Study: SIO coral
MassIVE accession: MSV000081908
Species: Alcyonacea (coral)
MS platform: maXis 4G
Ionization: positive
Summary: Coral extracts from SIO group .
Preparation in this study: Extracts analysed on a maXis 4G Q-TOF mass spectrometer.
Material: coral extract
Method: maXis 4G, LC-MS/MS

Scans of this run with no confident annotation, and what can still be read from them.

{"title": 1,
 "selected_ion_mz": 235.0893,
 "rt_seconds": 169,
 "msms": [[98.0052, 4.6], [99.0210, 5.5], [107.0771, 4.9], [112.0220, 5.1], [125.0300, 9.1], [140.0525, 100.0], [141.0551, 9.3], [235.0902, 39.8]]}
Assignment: Main product ions: 140.0525 C7H10NS+, 112.0220 C5H6NS+, 98.0052 C4H4NS+. Likely formula C12H14N2OS ([M+H]+, ion C12H15N2OS+). Estimated probability 0.90.
Possible structures for C12H14N2OS [M+H]+ (probability): 1-[(2-propyl-1,3-thiazol-4-yl)methyl]pyridin-2-one, CCCc1nc(Cn2ccccc2=O)cs1: 0.06; 1-[(2-propyl-1,3-thiazol-4-yl)methyl]pyridin-4-one, CCCc1nc(Cn2ccc(=O)cc2)cs1: 0.04; none of these: 0.90

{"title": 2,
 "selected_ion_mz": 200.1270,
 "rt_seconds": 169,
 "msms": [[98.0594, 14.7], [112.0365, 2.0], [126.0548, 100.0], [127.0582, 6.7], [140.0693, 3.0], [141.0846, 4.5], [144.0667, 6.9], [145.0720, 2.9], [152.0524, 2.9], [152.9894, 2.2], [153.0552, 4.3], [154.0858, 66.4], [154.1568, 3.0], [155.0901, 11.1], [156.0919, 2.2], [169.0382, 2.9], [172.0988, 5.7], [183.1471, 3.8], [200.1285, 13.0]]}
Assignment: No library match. Formula candidates: C10H18NO3+, score 0.34. Mass differences fit C2H6O to 154.0858. By mass alone: 154.0858 C8H12NO2+, 126.0548 C6H8NO2+.

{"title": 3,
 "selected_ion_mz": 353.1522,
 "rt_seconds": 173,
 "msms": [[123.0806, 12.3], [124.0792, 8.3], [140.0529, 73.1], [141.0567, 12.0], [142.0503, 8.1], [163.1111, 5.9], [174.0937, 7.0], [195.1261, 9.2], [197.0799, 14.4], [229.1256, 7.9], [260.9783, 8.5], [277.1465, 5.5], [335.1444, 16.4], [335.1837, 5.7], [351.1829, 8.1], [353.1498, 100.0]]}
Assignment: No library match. Formula candidates: C17H25N2O4S+, score 0.28. By mass alone: 123.0806 C8H11O+.

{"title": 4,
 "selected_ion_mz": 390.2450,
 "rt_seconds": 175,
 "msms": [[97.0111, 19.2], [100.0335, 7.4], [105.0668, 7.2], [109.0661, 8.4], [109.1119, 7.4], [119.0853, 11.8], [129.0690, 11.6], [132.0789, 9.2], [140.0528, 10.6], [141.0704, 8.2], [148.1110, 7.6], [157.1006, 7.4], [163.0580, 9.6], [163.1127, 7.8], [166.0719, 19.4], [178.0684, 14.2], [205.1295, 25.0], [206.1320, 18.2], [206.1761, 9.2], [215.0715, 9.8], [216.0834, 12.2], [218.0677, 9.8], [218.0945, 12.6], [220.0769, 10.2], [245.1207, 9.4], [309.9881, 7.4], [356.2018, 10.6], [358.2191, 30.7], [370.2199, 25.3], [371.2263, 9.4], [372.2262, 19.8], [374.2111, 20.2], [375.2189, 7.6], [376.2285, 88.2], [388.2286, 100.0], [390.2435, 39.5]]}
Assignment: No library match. Formula candidates: C23H36NO2S+, score 0.35. Mass differences fit CH4O to 358.2191. By mass alone: 157.1006 C12H13+, 148.1110 C10H14N+, 129.0690 C10H9+, 119.0853 C9H11+.

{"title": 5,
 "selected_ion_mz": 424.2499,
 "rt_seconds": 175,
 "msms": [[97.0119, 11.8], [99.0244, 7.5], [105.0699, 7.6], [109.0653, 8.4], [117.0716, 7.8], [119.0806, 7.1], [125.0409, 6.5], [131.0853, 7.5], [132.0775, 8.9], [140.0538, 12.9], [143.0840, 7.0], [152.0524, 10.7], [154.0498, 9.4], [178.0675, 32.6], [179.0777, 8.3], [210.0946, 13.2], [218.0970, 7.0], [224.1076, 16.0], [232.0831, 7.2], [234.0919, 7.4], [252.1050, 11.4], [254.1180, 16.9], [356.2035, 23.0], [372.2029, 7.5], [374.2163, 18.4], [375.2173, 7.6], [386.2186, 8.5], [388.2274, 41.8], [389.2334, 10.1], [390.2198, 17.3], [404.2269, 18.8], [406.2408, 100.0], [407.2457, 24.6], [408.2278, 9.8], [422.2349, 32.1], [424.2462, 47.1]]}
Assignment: Likely formula C23H37NO4S ([M+H]+, ion C23H38NO4S+). This scan alone may not settle the call. Estimated probability 0.76.

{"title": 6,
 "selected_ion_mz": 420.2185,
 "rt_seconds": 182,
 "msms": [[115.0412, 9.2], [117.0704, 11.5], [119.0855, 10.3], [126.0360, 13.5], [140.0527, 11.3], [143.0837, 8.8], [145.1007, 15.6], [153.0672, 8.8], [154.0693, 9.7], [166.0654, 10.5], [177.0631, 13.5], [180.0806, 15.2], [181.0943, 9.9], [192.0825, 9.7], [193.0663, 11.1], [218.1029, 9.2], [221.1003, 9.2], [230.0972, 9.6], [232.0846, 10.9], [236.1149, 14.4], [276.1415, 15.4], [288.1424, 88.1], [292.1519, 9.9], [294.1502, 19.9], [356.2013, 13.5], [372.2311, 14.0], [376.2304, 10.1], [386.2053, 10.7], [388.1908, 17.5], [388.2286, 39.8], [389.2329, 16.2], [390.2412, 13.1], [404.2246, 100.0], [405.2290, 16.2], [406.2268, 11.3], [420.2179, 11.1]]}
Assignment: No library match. No formula scored well. Mass differences fit CH4O to 388.1908, CH2O2 + H2O to 356.2013. By mass alone: 166.0654 C12H8N+, 145.1007 C11H13+, 119.0855 C9H11+.

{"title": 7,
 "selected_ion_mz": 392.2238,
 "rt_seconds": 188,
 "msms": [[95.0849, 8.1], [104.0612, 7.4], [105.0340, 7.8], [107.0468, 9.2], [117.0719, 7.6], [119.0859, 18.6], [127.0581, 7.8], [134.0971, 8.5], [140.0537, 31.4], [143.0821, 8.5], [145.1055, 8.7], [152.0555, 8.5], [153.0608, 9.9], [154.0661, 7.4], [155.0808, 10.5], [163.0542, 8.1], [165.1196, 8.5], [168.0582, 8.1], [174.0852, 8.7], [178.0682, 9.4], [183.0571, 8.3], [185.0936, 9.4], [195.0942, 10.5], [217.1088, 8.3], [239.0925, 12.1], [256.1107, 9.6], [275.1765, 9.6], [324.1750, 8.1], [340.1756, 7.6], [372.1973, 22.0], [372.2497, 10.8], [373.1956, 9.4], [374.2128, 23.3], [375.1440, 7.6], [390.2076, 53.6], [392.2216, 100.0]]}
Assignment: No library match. No formula scored well. Mass differences fit H2O to 374.2128. By mass alone: 119.0859 C9H11+, 95.0849 C7H11+.

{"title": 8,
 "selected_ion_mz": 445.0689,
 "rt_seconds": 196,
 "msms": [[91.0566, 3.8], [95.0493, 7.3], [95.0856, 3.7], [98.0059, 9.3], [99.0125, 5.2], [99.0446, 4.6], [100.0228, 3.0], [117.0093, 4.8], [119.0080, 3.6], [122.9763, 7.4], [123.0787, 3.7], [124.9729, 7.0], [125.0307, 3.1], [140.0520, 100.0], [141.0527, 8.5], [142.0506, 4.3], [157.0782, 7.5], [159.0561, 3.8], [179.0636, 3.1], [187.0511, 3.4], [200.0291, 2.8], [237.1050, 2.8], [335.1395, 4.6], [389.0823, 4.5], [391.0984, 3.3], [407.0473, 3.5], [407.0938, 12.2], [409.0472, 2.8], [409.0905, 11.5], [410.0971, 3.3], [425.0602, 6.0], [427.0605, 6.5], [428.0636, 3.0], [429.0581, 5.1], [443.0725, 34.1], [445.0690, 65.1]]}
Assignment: Tentative composition C17H26Cl3N2O3S+. The selected precursor is its M+2 isotope peak. Estimated probability 0.57.

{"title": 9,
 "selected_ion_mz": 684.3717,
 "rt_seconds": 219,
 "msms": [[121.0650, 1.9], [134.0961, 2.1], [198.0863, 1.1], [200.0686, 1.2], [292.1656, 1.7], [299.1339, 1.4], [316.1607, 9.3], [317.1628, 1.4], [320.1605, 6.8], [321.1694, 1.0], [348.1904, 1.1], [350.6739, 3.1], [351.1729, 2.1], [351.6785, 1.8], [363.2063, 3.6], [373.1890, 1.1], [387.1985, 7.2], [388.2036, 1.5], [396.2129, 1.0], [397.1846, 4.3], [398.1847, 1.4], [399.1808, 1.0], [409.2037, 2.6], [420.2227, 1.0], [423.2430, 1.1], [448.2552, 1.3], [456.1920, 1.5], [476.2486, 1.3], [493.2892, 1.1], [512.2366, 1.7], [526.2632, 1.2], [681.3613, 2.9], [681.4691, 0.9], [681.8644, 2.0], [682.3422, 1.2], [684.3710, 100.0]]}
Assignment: Fragments: 409.2037 C17H30N4NaO6+, 387.1985 C18H28N4NaO4+. [M+Na]+ of C37H51N5O6; a weak lead is Dragomabin, C#CCCCCC(C)C(=O)N(C)C(Cc1ccccc1)C(=O)NC(C)C(=O)N(C)C(C)C(=O)N(C)C(Cc1ccc(OC)cc1)C(N)=O or something close to it. Class: Carboxylic acids and derivatives. Estimated probability 0.68.
Possible structures for C37H51N5O6 [M+Na]+ (probability): Dragomabin, C#CCCCCC(C)C(=O)N(C)C(Cc1ccccc1)C(=O)NC(C)C(=O)N(C)C(C)C(=O)N(C)C(Cc1ccc(OC)cc1)C(N)=O: 0.68; none of these: 0.32

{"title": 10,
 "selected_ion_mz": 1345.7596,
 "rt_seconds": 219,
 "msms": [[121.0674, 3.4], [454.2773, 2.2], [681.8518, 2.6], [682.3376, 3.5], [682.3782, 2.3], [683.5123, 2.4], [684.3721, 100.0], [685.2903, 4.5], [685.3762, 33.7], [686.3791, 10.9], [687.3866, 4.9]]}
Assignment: The ion is C74H102N10NaO12+. This ion alone may not settle the call. Much of the strong signal is not assigned to this ion.

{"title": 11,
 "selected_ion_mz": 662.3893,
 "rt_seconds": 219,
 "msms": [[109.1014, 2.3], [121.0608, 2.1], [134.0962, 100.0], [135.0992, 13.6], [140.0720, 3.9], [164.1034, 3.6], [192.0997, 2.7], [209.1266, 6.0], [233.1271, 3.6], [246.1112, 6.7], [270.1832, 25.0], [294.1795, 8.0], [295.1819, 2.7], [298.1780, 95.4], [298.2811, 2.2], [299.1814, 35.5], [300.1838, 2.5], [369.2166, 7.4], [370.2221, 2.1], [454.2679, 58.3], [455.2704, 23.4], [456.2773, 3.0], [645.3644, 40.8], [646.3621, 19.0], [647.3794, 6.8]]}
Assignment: Peaks explained: 645.3644 C37H49N4O6+, 454.2679 C26H36N3O4+, 369.2166 C22H29N2O3+, 294.1795 C15H24N3O3+, 246.1112 C14H16NO3+, 134.0962 C9H12N+. [M+H]+ of C37H51N5O6; a weak lead is Dragomabin, C#CCCCCC(C)C(=O)N(C)C(Cc1ccccc1)C(=O)NC(C)C(=O)N(C)C(C)C(=O)N(C)C(Cc1ccc(OC)cc1)C(N)=O or something close to it. Class: Carboxylic acids and derivatives. Estimated probability 0.57.
Possible structures for C37H51N5O6 [M+H]+ (probability): Dragomabin, C#CCCCCC(C)C(=O)N(C)C(Cc1ccccc1)C(=O)NC(C)C(=O)N(C)C(C)C(=O)N(C)C(Cc1ccc(OC)cc1)C(N)=O: 0.57; none of these: 0.43

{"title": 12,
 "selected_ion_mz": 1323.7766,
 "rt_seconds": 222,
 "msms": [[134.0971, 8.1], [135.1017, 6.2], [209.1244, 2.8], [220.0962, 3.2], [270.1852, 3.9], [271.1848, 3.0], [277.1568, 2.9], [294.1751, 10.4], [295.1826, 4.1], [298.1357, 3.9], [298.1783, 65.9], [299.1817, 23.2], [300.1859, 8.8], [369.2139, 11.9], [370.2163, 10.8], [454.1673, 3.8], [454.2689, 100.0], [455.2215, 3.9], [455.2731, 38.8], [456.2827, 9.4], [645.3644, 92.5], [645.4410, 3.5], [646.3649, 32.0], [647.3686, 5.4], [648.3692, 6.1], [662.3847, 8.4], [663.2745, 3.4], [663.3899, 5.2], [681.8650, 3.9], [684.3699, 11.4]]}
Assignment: Likely formula C37H51N5O6 ([2M+H]+, ion C74H103N10O12+). Class: Carboxylic acids and derivatives. This ion alone may not settle the call. Estimated probability 0.77.

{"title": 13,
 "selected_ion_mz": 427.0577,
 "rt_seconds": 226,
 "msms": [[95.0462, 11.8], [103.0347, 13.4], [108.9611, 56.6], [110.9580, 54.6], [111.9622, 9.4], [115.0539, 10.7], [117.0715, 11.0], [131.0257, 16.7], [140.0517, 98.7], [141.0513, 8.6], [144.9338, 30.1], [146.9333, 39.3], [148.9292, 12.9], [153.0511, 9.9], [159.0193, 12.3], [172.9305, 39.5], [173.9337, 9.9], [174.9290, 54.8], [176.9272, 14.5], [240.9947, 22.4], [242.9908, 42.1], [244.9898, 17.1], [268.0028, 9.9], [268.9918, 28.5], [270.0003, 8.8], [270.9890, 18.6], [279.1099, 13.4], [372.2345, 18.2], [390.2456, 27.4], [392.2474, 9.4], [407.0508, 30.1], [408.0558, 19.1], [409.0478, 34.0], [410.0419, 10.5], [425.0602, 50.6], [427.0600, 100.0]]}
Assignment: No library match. No formula scored well. Mass differences fit H2O to 409.0478, HF to 407.0508. By mass alone: 115.0539 C9H7+.

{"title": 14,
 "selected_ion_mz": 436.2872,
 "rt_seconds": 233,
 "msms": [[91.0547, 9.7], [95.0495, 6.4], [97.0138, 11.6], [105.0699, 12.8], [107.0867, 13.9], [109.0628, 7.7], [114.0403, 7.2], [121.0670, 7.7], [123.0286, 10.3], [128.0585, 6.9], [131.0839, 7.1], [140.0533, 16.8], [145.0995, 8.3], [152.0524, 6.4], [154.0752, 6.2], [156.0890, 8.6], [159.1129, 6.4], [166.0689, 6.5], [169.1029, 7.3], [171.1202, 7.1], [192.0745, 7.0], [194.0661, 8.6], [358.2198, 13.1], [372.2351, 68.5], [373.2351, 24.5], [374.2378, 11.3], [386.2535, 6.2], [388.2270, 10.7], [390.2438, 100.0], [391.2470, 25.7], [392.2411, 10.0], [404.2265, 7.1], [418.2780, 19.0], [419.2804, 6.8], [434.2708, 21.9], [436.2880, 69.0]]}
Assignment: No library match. No formula scored well. Mass differences fit C2H6O to 390.2438. By mass alone: 105.0699 C8H9+, 95.0495 C6H7O+, 91.0547 C7H7+.

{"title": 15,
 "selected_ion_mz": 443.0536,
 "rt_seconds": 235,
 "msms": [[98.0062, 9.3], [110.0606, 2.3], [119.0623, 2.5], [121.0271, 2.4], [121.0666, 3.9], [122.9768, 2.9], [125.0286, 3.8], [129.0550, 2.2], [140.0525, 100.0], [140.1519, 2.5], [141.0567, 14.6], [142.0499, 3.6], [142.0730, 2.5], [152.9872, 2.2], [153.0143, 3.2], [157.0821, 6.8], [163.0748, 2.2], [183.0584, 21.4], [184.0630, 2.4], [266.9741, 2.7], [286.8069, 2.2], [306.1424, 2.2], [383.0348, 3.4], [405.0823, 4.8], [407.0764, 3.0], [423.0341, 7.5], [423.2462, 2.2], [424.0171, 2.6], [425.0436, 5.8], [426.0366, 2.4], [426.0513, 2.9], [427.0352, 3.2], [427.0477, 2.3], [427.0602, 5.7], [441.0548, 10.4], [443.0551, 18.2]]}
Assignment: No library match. Formula candidates: C20H15N2O8S+, score 0.34.
